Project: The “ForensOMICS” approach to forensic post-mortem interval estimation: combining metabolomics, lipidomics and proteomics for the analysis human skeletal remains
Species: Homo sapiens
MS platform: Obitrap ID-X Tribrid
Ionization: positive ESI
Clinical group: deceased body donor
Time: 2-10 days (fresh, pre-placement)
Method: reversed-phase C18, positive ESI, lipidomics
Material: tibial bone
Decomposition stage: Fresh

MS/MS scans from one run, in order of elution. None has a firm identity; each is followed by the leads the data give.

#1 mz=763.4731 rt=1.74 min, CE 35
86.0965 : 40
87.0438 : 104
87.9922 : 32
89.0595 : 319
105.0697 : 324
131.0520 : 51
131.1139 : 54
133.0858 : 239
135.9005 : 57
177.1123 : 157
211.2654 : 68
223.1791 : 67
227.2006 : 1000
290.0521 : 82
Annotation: Fragments with one fitting formula: 133.0858 C6H13O3+, 105.0697 C8H9+, 89.0595 C4H9O2+, 87.0438 C4H7O2+. Possible markers: 133.0858 (polyethylene glycol unit), 89.0595 (polyethylene glycol unit).

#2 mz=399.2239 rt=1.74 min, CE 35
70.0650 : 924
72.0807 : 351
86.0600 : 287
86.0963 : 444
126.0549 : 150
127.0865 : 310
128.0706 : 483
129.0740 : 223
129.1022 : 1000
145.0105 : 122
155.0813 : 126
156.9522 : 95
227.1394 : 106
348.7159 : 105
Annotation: Ion formula probably C18H31N4O6+. This spectrum alone may not be enough to confirm it. The spectrum may be mixed.
Annotated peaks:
70.0650 C4H8N+
72.0807 C4H10N+
86.0600 C4H8NO+
86.0963 C5H12N+
126.0549 C6H8NO2+
127.0865 C6H11N2O+
128.0706 C6H10NO2+
129.1022 C6H13N2O+
155.0813 C7H11N2O2+
227.1394 C11H19N2O3+

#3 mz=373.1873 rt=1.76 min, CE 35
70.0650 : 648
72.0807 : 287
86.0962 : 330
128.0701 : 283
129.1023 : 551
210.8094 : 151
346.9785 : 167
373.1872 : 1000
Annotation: Ion formula probably C19H25N4O4+. A better scan would help confirm this.
Annotated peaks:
70.0650 C4H8N+
72.0807 C4H10N+
86.0962 C5H12N+
128.0701 C6H10NO2+
129.1023 C6H13N2O+
373.1872 C19H25N4O4+ (precursor)
